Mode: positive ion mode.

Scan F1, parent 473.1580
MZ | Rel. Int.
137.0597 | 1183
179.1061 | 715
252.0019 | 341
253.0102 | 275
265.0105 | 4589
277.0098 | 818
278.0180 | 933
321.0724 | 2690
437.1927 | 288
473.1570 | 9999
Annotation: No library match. No confident formula. tR 3.2 min.

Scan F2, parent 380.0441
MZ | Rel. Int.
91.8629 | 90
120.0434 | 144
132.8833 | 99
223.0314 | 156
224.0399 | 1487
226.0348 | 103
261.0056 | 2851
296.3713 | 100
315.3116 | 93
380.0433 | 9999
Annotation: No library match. Ranked ion formulas (unconfirmed): C16H14NO8S+, score 0.81. If C16H14NO8S+: fragments: 261.0056 C9H9O7S+, 120.0434 C7H6NO+. tR 3.3 min.

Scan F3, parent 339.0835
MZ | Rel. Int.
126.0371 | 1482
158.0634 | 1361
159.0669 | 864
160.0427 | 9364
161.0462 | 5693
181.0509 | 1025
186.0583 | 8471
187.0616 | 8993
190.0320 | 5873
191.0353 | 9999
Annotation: Likely formula C15H18N2O3S2 ([M+H]+, ion C15H19N2O3S2+). Likely class: Carboxylic acids and derivatives. tR 3.3 min.
Possible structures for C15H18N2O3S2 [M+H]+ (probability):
Thiazostatin B, CN1C(C2CSC(c3ccccc3O)=N2)SCC1(C)C(=O)O: 10%
Pyochelin Methyl Ester, COC(=O)C1CSC(C2CSC(c3ccccc3O)=N2)N1C: 10%
none of these: 80%
Assigned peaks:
m/z 190.0320 C10H8NOS+
m/z 187.0616 C9H15S2+
m/z 186.0583 C8H12NO2S+
m/z 161.0462 C9H7NO2+•
m/z 160.0427 C6H10NO2S+
m/z 158.0634 C7H12NOS+
m/z 126.0371 C6H8NS+

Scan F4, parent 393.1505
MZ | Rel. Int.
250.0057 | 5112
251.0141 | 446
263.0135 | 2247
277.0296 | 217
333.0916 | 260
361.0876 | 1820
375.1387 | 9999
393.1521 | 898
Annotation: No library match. Ranked ion formulas (unconfirmed): C15H25N2O10+, score 0.84. Top candidate: [M+H]+ of C15H24N2O10. If C15H25N2O10+: peaks explained: 375.1387 C15H23N2O9+, 263.0135 C7H7N2O9+, 251.0141 C6H7N2O9+. Mass differences fit H2O to 375.1387. tR 3.3 min.

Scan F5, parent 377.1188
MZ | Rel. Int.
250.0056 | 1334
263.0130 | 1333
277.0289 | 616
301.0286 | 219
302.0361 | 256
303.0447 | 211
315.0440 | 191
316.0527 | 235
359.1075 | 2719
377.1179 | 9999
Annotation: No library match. Ranked ion formulas (unconfirmed): C20H23Cl2N2O+, score 0.54; C23H18FO4+, score 0.41. Top candidate: [M+H]+ of C20H22Cl2N2O. If C20H23Cl2N2O+: main product ions: 359.1075 C20H21Cl2N2+, 315.0440 C17H13Cl2N2+, 303.0447 C16H13Cl2N2+, 277.0289 C14H11Cl2N2+, 263.0130 C13H9Cl2N2+. Mass differences fit H2O to 359.1075. tR 3.4 min.

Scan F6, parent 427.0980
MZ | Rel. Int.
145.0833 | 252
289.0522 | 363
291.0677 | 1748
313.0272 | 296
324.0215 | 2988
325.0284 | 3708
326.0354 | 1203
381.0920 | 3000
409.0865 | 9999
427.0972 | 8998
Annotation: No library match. Ranked ion formulas (unconfirmed): C19H24O7PS+, score 0.27; C24H20NaO4S+, score 0.13. Mass differences fit H2O to 409.0865, CH2O2 to 381.0920. tR 3.4 min.

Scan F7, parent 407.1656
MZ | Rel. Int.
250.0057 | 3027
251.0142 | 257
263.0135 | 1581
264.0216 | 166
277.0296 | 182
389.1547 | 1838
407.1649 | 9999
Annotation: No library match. Ranked ion formulas (unconfirmed): C16H27N2O10+, score 0.80. Top candidate: [M+H]+ of C16H26N2O10. If C16H27N2O10+: peaks explained: 389.1547 C16H25N2O9+, 277.0296 C8H9N2O9+, 263.0135 C7H7N2O9+, 251.0142 C6H7N2O9+. Mass differences fit H2O to 389.1547. tR 3.4 min.

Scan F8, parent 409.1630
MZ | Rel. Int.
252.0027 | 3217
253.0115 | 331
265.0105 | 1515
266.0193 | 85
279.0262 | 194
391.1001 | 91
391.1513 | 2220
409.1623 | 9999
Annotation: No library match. Ranked ion formulas (unconfirmed): C17H30O9P+, score 0.68; C22H26NaO6+, score 0.25. Top candidate: [M+H]+ of C17H29O9P. If C17H30O9P+: fragment formulas: 391.1513 C17H28O8P+, 279.0262 C9H12O8P+, 265.0105 C8H10O8P+, 253.0115 C7H10O8P+. Mass differences fit H2O to 391.1513. tR 3.4 min.

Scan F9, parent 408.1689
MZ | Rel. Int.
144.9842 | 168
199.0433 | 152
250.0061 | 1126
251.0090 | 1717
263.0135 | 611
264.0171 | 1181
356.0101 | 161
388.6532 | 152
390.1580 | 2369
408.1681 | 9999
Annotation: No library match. Ranked ion formulas (unconfirmed): C20H27ClN3O4+, score 0.23. Mass differences fit H2O to 390.1580. tR 3.5 min.

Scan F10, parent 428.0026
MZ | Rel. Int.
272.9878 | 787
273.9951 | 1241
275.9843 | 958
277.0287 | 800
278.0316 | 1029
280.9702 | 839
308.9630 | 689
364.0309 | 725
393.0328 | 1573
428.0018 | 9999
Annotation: Likely formula C20H11Cl2N3O2S ([M+H]+, ion C20H12Cl2N3O2S+). tR 3.5 min.
Possible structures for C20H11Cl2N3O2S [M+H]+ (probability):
Oc1ccccc1-c1nc(-c2nc3c(Cl)ccc(O)c3c3c(Cl)c[nH]c23)cs1 (in silico): 13%
none of these: 87%
Assigned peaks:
m/z 428.0018 precursor
m/z 393.0328 C20H12ClN3O2S+•
m/z 364.0309 C19H11ClN3OS+
m/z 280.9702 C12H7Cl2N2S+

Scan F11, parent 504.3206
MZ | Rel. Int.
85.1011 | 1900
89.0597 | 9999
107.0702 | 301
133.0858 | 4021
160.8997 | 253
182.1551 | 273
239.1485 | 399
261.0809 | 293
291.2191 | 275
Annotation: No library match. No confident formula. By mass alone: 89.0597 C4H9O2+, 85.1011 C6H13+. Commonly read as 89.0597 (polyethylene glycol unit), though other structures fit. tR 3.5 min.

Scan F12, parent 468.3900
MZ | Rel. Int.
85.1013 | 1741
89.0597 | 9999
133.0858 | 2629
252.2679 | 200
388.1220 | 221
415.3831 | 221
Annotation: Likely formula C24H50O7 ([M+NH4]+, ion C24H54NO7+). Likely class: Organooxygen compounds. tR 3.5 min.
Possible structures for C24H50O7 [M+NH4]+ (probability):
Hexaethylene glycol monododecyl ether, CCCCCCCCCCCCOCCOCCOCCOCCOCCOCCO: 9%
CCCCCCCCCCC(C)OCCOCCOCCOCCOCCOCCO (in silico): 5%
CCCCCCCC(CCCC)OCCOCCOCCOCCOCCOCCO: 4%
none of these: 82%
Assigned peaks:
m/z 85.1013 C6H13+

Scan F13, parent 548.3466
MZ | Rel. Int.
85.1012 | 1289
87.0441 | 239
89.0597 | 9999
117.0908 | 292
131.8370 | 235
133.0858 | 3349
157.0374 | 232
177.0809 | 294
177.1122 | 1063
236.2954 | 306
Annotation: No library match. No confident formula. By mass alone: 133.0858 C6H13O3+, 89.0597 C4H9O2+, 85.1012 C6H13+. Commonly read as 133.0858 (polyethylene glycol unit), 89.0597 (polyethylene glycol unit), though other structures fit. tR 3.5 min.

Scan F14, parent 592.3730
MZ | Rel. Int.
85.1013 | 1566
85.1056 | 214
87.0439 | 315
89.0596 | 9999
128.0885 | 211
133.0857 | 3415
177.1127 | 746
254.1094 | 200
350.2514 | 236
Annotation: Tentatively CCCCCCCCCCCCOCCOCCOCCOCCOCCOCCOCCOS(=O)(=O)O or a related isomer (C26H54O11S, [M+NH4]+). Likely class: Organic sulfuric acids and derivatives. tR 3.5 min.
Possible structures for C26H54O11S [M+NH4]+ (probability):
CCCCCCCCCCCCOCCOCCOCCOCCOCCOCCOCCOS(=O)(=O)O: 59%
none of these: 41%
Assigned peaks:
m/z 177.1127 C8H17O4+
m/z 133.0857 C6H13O3+
m/z 89.0596 C4H9O2+
m/z 85.1013 C6H13+

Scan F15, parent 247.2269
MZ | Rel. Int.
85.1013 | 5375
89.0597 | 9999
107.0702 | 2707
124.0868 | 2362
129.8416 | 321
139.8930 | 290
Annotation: Tentatively 2-(2-decoxyethoxy)ethanol, CCCCCCCCCCOCCOCCO or a related isomer (C14H30O3, [M+H]+). Likely class: Organooxygen compounds. tR 3.5 min.
Possible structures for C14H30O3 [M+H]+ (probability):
2-(2-decoxyethoxy)ethanol, CCCCCCCCCCOCCOCCO: 37%
2-[2-(8-methylnonoxy)ethoxy]ethanol, CC(C)CCCCCCCOCCOCCO: 5%
none of these: 58%
Assigned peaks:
m/z 107.0702 C4H11O3+
m/z 85.1013 C6H13+

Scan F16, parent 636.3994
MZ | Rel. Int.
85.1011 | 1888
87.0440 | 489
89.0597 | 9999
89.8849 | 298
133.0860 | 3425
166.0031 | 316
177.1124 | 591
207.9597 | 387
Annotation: Likely formula C28H58O12S ([M+NH4]+, ion C28H62NO12S+). Likely class: Organic sulfuric acids and derivatives. tR 3.5 min.
Possible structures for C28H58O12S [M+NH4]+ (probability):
CCCCCCCCCCCCOCCOCCOCCOCCOCCOCCOCCOCCOS(=O)(=O)O: 50%
none of these: 50%
Assigned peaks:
m/z 177.1124 C8H17O4+
m/z 133.0860 C6H13O3+
m/z 89.0597 C4H9O2+
m/z 87.0440 C4H7O2+
m/z 85.1011 C6H13+

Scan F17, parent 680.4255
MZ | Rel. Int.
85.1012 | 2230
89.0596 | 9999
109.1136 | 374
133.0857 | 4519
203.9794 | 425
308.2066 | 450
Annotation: Likely formula C30H62O13S ([M+NH4]+, ion C30H66NO13S+). tR 3.5 min.
Possible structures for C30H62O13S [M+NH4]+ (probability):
CCCCCCCCCCCCOCCOCCOCCOCCOCCOCCOCCOCCOCCOS(=O)(=O)O: 32%
none of these: 68%
Assigned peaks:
m/z 308.2066 C14H30NO6+
m/z 133.0857 C6H13O3+
m/z 89.0596 C4H9O2+
m/z 85.1012 C6H13+

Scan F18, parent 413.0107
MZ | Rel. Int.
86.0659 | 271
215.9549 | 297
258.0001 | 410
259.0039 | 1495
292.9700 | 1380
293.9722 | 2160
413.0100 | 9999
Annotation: The ion is C20H12Cl2N3OS+. What was isolated is the M+1 isotope of that ion. tR 3.6 min.

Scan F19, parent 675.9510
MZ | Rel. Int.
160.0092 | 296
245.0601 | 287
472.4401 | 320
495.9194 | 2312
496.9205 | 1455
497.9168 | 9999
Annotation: Likely inorganic or metal-containing ion. tR 3.6 min.

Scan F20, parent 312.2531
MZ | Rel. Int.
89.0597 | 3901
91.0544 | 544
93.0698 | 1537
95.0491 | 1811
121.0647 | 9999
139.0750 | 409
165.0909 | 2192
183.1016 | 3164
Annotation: Tentatively NP-40, CC(C)(C)CC(C)(C)c1ccc(OCCOCCO)cc1 or a related isomer (C18H30O3, [M+NH4]+). tR 3.6 min.
Possible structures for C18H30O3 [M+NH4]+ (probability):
NP-40, CC(C)(C)CC(C)(C)c1ccc(OCCOCCO)cc1: 41%
none of these: 59%
Assigned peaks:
m/z 183.1016 C10H15O3+
m/z 165.0909 C10H13O2+
m/z 139.0750 C8H11O2+
m/z 121.0647 C8H9O+
m/z 95.0491 C6H7O+
m/z 93.0698 C7H9+
m/z 91.0544 C7H7+

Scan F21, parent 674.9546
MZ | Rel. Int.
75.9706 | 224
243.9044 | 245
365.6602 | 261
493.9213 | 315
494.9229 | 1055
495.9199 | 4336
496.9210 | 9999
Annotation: Likely inorganic or metal-containing ion. tR 3.6 min.

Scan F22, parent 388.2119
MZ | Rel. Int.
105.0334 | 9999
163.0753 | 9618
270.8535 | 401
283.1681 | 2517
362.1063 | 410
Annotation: Tentative composition C22H30NO5+. tR 3.6 min.
Assigned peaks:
m/z 283.1681 C19H23O2+
m/z 163.0753 C10H11O2+
m/z 105.0334 C7H5O+

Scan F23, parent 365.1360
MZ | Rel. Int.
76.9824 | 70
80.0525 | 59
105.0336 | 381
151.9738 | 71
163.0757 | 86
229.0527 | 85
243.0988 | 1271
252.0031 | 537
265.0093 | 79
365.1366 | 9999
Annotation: Tentative composition C20H22NaO5+. tR 3.7 min.
Possible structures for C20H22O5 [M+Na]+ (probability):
Di(propylene glycol) dibenzoate, CC(COCC(C)OC(=O)c1ccccc1)OC(=O)c1ccccc1: 28%
2-(2-benzoyloxypropoxy)propyl benzoate, CC(COC(=O)c1ccccc1)OCC(C)OC(=O)c1ccccc1: 4%
none of these: 68%
Assigned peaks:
m/z 365.1366 precursor
m/z 243.0988 C13H16NaO3+
m/z 163.0757 C10H11O2+
m/z 105.0336 C7H5O+

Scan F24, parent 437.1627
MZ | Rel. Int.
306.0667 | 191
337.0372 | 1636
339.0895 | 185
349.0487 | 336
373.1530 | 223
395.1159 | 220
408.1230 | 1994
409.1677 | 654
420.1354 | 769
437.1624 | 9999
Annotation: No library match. Ranked ion formulas (unconfirmed): C25H26ClN2O3+, score 0.35. Mass differences fit NH3 to 420.1354, CO to 409.1677, C3H6 to 395.1159. tR 3.7 min.

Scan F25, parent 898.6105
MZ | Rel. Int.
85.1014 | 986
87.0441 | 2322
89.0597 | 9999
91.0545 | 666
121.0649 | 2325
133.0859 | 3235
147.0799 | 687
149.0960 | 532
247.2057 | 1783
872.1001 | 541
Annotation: Tentatively CCCCCCCCCc1ccc(OCCOCCOCCOCCOCCOCCOCCOCCOCCOCCOCCOCCOCCOCCOCCO)cc1 or a related isomer (C45H84O16, [M+NH4]+). tR 3.7 min.
Possible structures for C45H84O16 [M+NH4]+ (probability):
CCCCCCCCCc1ccc(OCCOCCOCCOCCOCCOCCOCCOCCOCCOCCOCCOCCOCCOCCOCCO)cc1: 21%
CCC(C)CCC(CC)c1ccc(OCCOCCOCCOCCOCCOCCOCCOCCOCCOCCOCCOCCOCCOCCOCCO)cc1: 4%
none of these: 75%
Assigned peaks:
m/z 247.2057 C17H27O+
m/z 149.0960 C10H13O+
m/z 147.0799 C10H11O+
m/z 133.0859 C6H13O3+
m/z 121.0649 C8H9O+
m/z 91.0545 C7H7+
m/z 89.0597 C4H9O2+
m/z 87.0441 C4H7O2+
m/z 85.1014 C6H13+

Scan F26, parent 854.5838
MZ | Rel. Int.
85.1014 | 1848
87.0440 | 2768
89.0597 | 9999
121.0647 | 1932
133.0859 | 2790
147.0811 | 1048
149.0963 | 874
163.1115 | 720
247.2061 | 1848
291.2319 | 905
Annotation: Tentatively CCCCCCCCCc1ccc(OCCOCCOCCOCCOCCOCCOCCOCCOCCOCCOCCOCCOCCOCCO)cc1 or a related isomer (C43H80O15, [M+NH4]+). tR 3.7 min.
Possible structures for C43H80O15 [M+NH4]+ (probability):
CCCCCCCCCc1ccc(OCCOCCOCCOCCOCCOCCOCCOCCOCCOCCOCCOCCOCCOCCO)cc1: 17%
CCC(C)CCC(CC)c1ccc(OCCOCCOCCOCCOCCOCCOCCOCCOCCOCCOCCOCCOCCOCCO)cc1: 6%
CCCCCCC(C)(C)c1ccc(OCCOCCOCCOCCOCCOCCOCCOCCOCCOCCOCCOCCOCCOCCO)cc1: 4%
none of these: 73%
Assigned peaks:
m/z 291.2319 C19H31O2+
m/z 247.2061 C17H27O+
m/z 163.1115 C11H15O+
m/z 149.0963 C10H13O+
m/z 147.0811 C10H11O+
m/z 133.0859 C6H13O3+
m/z 121.0647 C8H9O+
m/z 89.0597 C4H9O2+
m/z 87.0440 C4H7O2+
m/z 85.1014 C6H13+

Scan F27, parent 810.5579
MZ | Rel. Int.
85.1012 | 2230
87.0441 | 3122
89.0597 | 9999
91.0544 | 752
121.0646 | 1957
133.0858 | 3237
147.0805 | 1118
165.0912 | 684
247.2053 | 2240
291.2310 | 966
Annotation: Tentatively CCCCCCCCCc1ccc(OCCOCCOCCOCCOCCOCCOCCOCCOCCOCCOCCOCCOCCO)cc1 or a related isomer (C41H76O14, [M+NH4]+). tR 3.7 min.
Possible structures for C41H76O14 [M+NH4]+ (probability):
CCCCCCCCCc1ccc(OCCOCCOCCOCCOCCOCCOCCOCCOCCOCCOCCOCCOCCO)cc1: 12%
CCCCCCC(C)(C)c1ccc(OCCOCCOCCOCCOCCOCCOCCOCCOCCOCCOCCOCCOCCO)cc1: 5%
CCC(C)CCC(CC)c1ccc(OCCOCCOCCOCCOCCOCCOCCOCCOCCOCCOCCOCCOCCO)cc1: 5%
CCCCCC(C)(CC)c1ccc(OCCOCCOCCOCCOCCOCCOCCOCCOCCOCCOCCOCCOCCO)cc1: 3%
none of these: 75%
Assigned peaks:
m/z 291.2310 C19H31O2+
m/z 247.2053 C17H27O+
m/z 165.0912 C10H13O2+
m/z 147.0805 C10H11O+
m/z 133.0858 C6H13O3+
m/z 121.0646 C8H9O+
m/z 91.0544 C7H7+
m/z 89.0597 C4H9O2+
m/z 87.0441 C4H7O2+
m/z 85.1012 C6H13+

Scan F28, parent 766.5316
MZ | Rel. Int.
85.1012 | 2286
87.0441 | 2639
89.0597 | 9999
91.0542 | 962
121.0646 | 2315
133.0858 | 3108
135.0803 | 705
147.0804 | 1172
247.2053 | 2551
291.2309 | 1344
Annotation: Tentatively CCCCCCCCCc1ccc(OCCOCCOCCOCCOCCOCCOCCOCCOCCOCCOCCOCCO)cc1 or a related isomer (C39H72O13, [M+NH4]+). tR 3.7 min.
Possible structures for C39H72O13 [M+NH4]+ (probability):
CCCCCCCCCc1ccc(OCCOCCOCCOCCOCCOCCOCCOCCOCCOCCOCCOCCO)cc1: 17%
CCCCCCC(C)(C)c1ccc(OCCOCCOCCOCCOCCOCCOCCOCCOCCOCCOCCOCCO)cc1: 4%
none of these: 79%
Assigned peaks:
m/z 291.2309 C19H31O2+
m/z 247.2053 C17H27O+
m/z 147.0804 C10H11O+
m/z 135.0803 C9H11O+
m/z 133.0858 C6H13O3+
m/z 121.0646 C8H9O+
m/z 91.0542 C7H7+
m/z 89.0597 C4H9O2+
m/z 87.0441 C4H7O2+
m/z 85.1012 C6H13+

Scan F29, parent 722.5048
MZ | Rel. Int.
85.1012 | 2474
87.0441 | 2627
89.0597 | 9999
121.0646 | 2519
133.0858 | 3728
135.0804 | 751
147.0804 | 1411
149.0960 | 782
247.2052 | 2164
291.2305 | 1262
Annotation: Tentatively CCCCCCCCCc1ccc(OCCOCCOCCOCCOCCOCCOCCOCCOCCOCCOCCO)cc1 or a related isomer (C37H68O12, [M+NH4]+). tR 3.7 min.
Possible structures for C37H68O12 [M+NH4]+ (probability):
CCCCCCCCCc1ccc(OCCOCCOCCOCCOCCOCCOCCOCCOCCOCCOCCO)cc1: 20%
CCCCCCC(C)(C)c1ccc(OCCOCCOCCOCCOCCOCCOCCOCCOCCOCCOCCO)cc1: 11%
CCC(C)CCC(CC)c1ccc(OCCOCCOCCOCCOCCOCCOCCOCCOCCOCCOCCO)cc1: 6%
none of these: 63%
Assigned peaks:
m/z 291.2305 C19H31O2+
m/z 247.2052 C17H27O+
m/z 149.0960 C10H13O+
m/z 147.0804 C10H11O+
m/z 135.0804 C9H11O+
m/z 133.0858 C6H13O3+
m/z 121.0646 C8H9O+
m/z 89.0597 C4H9O2+
m/z 87.0441 C4H7O2+
m/z 85.1012 C6H13+

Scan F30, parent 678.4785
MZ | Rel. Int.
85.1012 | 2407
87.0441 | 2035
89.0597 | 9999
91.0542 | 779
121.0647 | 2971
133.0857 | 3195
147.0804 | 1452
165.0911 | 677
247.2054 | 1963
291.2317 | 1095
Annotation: Tentatively CCCCCCCCCc1ccc(OCCOCCOCCOCCOCCOCCOCCOCCOCCOCCO)cc1 or a related isomer (C35H64O11, [M+NH4]+). tR 3.8 min.
Possible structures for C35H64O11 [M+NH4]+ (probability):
CCCCCCCCCc1ccc(OCCOCCOCCOCCOCCOCCOCCOCCOCCOCCO)cc1: 9%
CCCCCCC(C)(C)c1ccc(OCCOCCOCCOCCOCCOCCOCCOCCOCCOCCO)cc1: 9%
CC(C)CC(C)CC(C)c1ccc(OCCOCCOCCOCCOCCOCCOCCOCCOCCOCCO)cc1: 6%
none of these: 76%
Assigned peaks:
m/z 291.2317 C19H31O2+
m/z 247.2054 C17H27O+
m/z 165.0911 C10H13O2+
m/z 147.0804 C10H11O+
m/z 133.0857 C6H13O3+
m/z 121.0647 C8H9O+
m/z 91.0542 C7H7+
m/z 89.0597 C4H9O2+
m/z 87.0441 C4H7O2+
m/z 85.1012 C6H13+

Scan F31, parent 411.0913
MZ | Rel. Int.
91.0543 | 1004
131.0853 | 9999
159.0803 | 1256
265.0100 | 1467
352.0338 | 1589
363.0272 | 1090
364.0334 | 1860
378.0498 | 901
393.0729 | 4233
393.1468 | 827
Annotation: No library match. No confident formula. By mass alone: 131.0853 C10H11+, 91.0543 C7H7+. tR 3.8 min.

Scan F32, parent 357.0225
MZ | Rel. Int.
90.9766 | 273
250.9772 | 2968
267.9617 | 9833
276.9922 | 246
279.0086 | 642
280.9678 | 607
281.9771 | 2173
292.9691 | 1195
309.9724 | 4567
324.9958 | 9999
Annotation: Tentative composition C15H15Cl2N2O2S+. tR 3.8 min.
Assigned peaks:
m/z 324.9958 C14H11Cl2N2OS+
m/z 309.9724 C13H8Cl2N2OS+•
m/z 292.9691 C13H7Cl2N2S+
m/z 281.9771 C12H8Cl2N2S+•
m/z 279.0086 C13H9Cl2N2O+
m/z 267.9617 C11H6Cl2N2S+•
m/z 250.9772 C11H5Cl2N2O+

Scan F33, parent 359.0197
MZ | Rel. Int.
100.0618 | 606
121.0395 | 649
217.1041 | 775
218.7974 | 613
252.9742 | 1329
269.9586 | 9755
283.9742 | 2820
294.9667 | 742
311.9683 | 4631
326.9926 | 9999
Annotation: Tentative composition C15H15Cl2N2O2S+. What was isolated is the M+2 isotope of that ion. tR 3.8 min.

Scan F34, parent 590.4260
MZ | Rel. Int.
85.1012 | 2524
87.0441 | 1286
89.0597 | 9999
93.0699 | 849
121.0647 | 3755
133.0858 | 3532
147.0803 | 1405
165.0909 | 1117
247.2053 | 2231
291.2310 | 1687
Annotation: Tentatively CCCCCCCCCc1ccc(OCCOCCOCCOCCOCCOCCOCCOCCO)cc1 or a related isomer (C31H56O9, [M+NH4]+). tR 3.8 min.
Possible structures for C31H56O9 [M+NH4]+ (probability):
CCCCCCCCCc1ccc(OCCOCCOCCOCCOCCOCCOCCOCCO)cc1: 16%
CCCCCCC(C)(C)c1ccc(OCCOCCOCCOCCOCCOCCOCCOCCO)cc1: 16%
none of these: 68%
Assigned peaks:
m/z 291.2310 C19H31O2+
m/z 247.2053 C17H27O+
m/z 165.0909 C10H13O2+
m/z 147.0803 C10H11O+
m/z 121.0647 C8H9O+
m/z 93.0699 C7H9+
m/z 87.0441 C4H7O2+
m/z 85.1012 C6H13+

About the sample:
Species: Pseudomonas
Acquired on: Q Exactive
Method: collision energy 40
Fraction: 21
Project: Fractions Pseudomonas
